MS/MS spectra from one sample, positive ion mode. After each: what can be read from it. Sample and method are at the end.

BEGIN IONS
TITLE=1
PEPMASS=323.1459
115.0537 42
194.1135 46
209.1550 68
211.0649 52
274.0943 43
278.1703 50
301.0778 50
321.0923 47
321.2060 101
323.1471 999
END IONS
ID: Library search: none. No confident formula. Small ions: 115.0537 C9H7+. Eluted at 284 s.

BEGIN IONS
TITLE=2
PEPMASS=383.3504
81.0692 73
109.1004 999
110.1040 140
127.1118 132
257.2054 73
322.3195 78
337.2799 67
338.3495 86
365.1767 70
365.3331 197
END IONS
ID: The ion is C24H47O3+. A better scan would help confirm this. Confidence 0.96. Eluted at 466 s.
Annotated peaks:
  m/z 127.1118 C8H15O+
  m/z 109.1004 C8H13+
  m/z 81.0692 C6H9+

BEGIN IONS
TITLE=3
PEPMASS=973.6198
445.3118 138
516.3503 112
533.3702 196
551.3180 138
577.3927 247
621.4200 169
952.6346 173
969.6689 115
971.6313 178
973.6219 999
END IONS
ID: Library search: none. No confident formula. Eluted at 463 s.

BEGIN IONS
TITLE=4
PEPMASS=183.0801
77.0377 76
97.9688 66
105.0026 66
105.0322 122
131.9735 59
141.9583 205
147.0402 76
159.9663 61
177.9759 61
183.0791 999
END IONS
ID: The ion is C13H11O+. A better scan would help confirm this. Eluted at 293 s.

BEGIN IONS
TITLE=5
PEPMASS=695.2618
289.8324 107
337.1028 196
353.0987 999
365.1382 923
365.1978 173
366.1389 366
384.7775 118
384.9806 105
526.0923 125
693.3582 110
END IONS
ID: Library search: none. No confident formula. Eluted at 269 s.

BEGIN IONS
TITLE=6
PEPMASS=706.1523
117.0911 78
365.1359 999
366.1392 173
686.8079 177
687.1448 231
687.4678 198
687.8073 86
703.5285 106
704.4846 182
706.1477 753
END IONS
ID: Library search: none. No confident formula. Small ions: 117.0911 C6H13O2+. Eluted at 623 s.

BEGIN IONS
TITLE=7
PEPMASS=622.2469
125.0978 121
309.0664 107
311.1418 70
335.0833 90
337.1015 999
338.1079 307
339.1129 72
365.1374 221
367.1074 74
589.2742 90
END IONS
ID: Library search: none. Ranked ion formulas (unconfirmed): C23H45NO16P+ (79% of fragment height). Eluted at 289 s.

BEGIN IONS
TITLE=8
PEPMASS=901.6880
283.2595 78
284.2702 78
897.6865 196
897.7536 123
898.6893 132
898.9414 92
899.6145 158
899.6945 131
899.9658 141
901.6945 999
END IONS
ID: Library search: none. No confident formula. Eluted at 622 s.

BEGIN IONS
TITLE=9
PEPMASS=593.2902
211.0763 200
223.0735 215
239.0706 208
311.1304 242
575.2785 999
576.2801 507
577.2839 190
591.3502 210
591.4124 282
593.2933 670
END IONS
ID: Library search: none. No confident formula. Precursor loses H2O to 575.2785. Eluted at 311 s.

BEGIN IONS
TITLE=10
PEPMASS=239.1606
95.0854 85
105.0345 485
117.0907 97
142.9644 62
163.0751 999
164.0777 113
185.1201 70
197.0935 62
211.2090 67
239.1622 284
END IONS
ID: Best ion formula, uncertain: C12H24NaO3+. This spectrum alone may not be enough to confirm it. Much of the strong signal is not assigned to this ion. Eluted at 294 s.

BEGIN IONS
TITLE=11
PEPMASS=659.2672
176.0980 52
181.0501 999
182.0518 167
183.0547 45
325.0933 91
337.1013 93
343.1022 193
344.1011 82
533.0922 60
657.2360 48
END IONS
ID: Likely formula C34H42O13 ([M+H]+, ion C34H43O13+). A better scan would help confirm this. Confidence 0.71. Eluted at 231 s.
Annotated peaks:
  m/z 343.1022 C15H19O9+
  m/z 325.0933 C15H17O8+
  m/z 181.0501 C9H9O4+

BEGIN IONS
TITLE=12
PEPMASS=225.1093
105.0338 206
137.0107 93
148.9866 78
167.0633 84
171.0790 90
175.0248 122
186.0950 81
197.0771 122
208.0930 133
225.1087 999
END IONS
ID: Best ion formula, uncertain: C10H18NaO4+. Eluted at 45 s.

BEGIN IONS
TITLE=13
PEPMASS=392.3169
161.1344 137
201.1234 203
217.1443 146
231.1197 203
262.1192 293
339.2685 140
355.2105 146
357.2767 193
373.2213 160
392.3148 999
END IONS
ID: Best ion formula, uncertain: C24H42NO3+. Eluted at 225 s.

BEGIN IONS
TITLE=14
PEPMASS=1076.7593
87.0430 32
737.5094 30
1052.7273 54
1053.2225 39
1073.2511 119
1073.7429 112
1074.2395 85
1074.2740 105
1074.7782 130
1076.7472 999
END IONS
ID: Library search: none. No confident formula. Small ions: 87.0430 C4H7O2+. Eluted at 649 s.

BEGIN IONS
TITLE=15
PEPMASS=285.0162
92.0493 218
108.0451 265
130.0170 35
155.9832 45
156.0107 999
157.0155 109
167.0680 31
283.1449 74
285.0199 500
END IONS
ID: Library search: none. Ranked ion formulas (unconfirmed): C10H9N2O6S+ (61% of fragment height). Small ions: 92.0493 C6H6N+. Eluted at 155 s.

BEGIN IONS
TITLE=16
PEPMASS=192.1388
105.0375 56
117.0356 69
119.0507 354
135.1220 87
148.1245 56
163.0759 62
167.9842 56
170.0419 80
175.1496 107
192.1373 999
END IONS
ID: Best ion formula, uncertain: C12H18NO+. A better scan would help confirm this. Eluted at 244 s.

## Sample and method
Species: Homo sapiens
Mass spectrometer: maXis
Preparation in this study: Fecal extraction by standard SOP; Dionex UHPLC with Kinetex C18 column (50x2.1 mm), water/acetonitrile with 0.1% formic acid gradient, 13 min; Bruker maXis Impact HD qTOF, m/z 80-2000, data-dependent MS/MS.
Sample: material: feces
Project: Danone fermentation study
